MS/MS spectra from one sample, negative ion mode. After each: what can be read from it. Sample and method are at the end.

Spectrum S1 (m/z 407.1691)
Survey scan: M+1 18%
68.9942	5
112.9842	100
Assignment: The ion is C19H26F3O6-. This ion alone may not settle the call. RT 1873 s. Energy setting: 21.5.

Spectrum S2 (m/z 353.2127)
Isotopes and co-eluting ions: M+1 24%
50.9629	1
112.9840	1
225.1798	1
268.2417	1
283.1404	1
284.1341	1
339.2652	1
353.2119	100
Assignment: Ion formula probably C23H29O3-. This scan alone may not settle the call. RT 1870 s. Energy setting: 21.5.

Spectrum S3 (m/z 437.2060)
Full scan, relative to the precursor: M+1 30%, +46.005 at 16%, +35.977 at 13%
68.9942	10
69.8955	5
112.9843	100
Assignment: Ion formula probably C23H30N2NaO5-. This ion alone may not settle the call. RT 1880 s. Energy setting: 21.5.

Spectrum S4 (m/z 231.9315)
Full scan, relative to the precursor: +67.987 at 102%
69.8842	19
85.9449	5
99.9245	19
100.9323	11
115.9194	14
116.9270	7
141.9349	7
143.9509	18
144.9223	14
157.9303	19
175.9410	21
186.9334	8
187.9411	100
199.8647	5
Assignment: Reads as inorganic or metal-containing ion. (p = 0.80). RT 1879 s. Energy setting: 21.5.

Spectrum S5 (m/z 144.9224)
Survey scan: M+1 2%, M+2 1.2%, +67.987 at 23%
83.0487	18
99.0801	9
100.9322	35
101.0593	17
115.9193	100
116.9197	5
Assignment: Reads as inorganic or metal-containing ion. (p = 0.80). RT 1869 s. Energy setting: 21.5.

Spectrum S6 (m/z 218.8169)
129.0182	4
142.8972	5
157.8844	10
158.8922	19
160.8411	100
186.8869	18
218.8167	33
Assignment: Reads as inorganic or metal-containing ion. (p = 0.80). RT 1879 s. Energy setting: 21.5.

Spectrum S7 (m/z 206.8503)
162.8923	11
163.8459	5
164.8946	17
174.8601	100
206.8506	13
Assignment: Reads as inorganic or metal-containing ion. (p = 0.80) The spectrum may be mixed. RT 1876 s. Energy setting: 21.5.

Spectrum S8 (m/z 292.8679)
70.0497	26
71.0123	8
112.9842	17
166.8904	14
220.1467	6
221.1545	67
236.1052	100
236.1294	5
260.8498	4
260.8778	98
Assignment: Reads as inorganic or metal-containing ion. This scan alone may not settle the call. (p = 0.78) The spectrum may be mixed. RT 1868 s. Energy setting: 21.5.

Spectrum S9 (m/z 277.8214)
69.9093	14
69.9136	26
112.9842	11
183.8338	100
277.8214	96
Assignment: Reads as inorganic or metal-containing ion. (p = 0.80). RT 1871 s. Energy setting: 21.5.

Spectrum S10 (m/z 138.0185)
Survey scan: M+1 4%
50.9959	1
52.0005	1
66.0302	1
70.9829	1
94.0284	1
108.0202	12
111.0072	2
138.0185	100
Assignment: Reads as inorganic or metal-containing ion. This scan alone may not settle the call. (p = 0.78). RT 1874 s. Energy setting: 21.5.

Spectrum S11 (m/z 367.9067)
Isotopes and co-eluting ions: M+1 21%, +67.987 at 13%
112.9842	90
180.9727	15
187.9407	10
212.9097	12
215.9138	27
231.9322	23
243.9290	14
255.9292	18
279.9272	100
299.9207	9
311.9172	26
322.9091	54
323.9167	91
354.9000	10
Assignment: Reads as inorganic or metal-containing ion. (p = 0.80). RT 1881 s. Energy setting: 21.5.

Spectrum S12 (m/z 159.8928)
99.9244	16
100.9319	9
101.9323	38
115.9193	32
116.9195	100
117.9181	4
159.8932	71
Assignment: Reads as inorganic or metal-containing ion. (p = 0.80) The spectrum may be mixed. RT 1872 s. Energy setting: 21.5.

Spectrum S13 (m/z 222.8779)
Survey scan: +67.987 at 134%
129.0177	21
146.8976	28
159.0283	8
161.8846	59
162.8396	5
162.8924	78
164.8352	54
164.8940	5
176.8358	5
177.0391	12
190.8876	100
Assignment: Reads as inorganic or metal-containing ion. (p = 0.80). RT 1881 s. Energy setting: 21.5.

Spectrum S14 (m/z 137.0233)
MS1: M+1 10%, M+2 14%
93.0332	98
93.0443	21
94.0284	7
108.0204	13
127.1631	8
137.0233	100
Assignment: Neutral losses: CO2 to 93.0332. No formula scored well. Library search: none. RT 1876 s. Energy setting: 21.5.

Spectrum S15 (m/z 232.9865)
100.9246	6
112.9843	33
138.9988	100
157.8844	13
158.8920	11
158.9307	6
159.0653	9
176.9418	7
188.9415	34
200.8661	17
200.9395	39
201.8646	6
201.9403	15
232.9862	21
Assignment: Reads as inorganic or metal-containing ion. (p = 0.80) The spectrum may be mixed. RT 1878 s. Energy setting: 21.5.

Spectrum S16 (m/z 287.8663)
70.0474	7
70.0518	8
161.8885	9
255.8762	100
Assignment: Reads as inorganic or metal-containing ion. This scan alone may not settle the call. (p = 0.78). RT 1873 s. Energy setting: 21.5.

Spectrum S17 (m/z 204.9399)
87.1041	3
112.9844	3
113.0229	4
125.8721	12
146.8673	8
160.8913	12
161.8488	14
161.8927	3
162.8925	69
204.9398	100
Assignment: Reads as inorganic or metal-containing ion. (p = 0.80). RT 1874 s. Energy setting: 21.5.

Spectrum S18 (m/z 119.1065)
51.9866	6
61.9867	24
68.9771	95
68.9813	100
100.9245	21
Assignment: Reads as inorganic or metal-containing ion. This scan alone may not settle the call. (p = 0.78) The spectrum may be mixed. RT 1880 s. Energy setting: 21.5.

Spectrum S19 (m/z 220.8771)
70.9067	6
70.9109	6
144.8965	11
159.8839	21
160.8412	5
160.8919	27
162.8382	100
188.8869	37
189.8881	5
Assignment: Reads as inorganic or metal-containing ion. This scan alone may not settle the call. (p = 0.78) The spectrum may be mixed. RT 1877 s. Energy setting: 21.5.

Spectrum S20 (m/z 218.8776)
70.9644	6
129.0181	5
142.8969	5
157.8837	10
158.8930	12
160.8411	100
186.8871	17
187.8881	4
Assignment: Reads as inorganic or metal-containing ion. (p = 0.80) The spectrum may be mixed. RT 1878 s. Energy setting: 21.5.

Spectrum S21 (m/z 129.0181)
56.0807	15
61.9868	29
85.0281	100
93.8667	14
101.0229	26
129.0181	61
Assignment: Neutral losses: CO2 to 85.0281. No formula scored well. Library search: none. The spectrum may be mixed. RT 1877 s. Energy setting: 21.5.

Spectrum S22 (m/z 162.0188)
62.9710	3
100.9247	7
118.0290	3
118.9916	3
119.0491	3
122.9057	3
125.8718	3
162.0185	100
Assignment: Reads as inorganic or metal-containing ion. This scan alone may not settle the call. (p = 0.78) The spectrum may be mixed. RT 1870 s. Energy setting: 21.5.

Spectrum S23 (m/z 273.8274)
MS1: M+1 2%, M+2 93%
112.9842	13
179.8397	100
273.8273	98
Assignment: Reads as inorganic or metal-containing ion. This scan alone may not settle the call. (p = 0.78). RT 1869 s. Energy setting: 21.5.

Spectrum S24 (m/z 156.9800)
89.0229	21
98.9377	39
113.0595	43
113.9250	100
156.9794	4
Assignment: Reads as inorganic or metal-containing ion. This scan alone may not settle the call. (p = 0.78) The spectrum may be mixed. RT 1876 s. Energy setting: 21.5.

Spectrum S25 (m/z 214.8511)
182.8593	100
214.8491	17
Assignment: Reads as inorganic or metal-containing ion. This scan alone may not settle the call. (p = 0.78) The spectrum may be mixed. RT 1876 s. Energy setting: 21.5.

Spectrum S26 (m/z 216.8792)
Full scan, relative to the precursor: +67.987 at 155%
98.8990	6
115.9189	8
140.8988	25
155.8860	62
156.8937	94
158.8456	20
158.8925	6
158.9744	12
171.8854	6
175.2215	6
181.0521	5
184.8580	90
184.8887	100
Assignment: Reads as inorganic or metal-containing ion. (p = 0.80). RT 1879 s. Energy setting: 21.5.

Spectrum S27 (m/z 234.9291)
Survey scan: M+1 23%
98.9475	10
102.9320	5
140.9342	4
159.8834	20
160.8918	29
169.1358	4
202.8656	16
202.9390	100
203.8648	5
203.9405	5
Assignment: Reads as inorganic or metal-containing ion. (p = 0.80). RT 1873 s. Energy setting: 21.5.

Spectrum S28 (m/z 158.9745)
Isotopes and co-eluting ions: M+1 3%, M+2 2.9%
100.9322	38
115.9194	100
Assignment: Reads as inorganic or metal-containing ion. (p = 0.80). RT 1879 s. Energy setting: 21.5.

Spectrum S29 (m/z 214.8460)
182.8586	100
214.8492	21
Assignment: Reads as inorganic or metal-containing ion. This scan alone may not settle the call. (p = 0.78) The spectrum may be mixed. RT 1878 s. Energy setting: 21.5.

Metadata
Sample origin: Solanum lycopersicum
Mass spectrometer: Thermo Q Exactive Plus Orbitrap
Strain: Moneymaker
Method: C30 reversed phase, negative mode
Extract: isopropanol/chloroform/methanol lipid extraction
Material: roots
Treatment: hypoxia (48 h waterlogging)
Study: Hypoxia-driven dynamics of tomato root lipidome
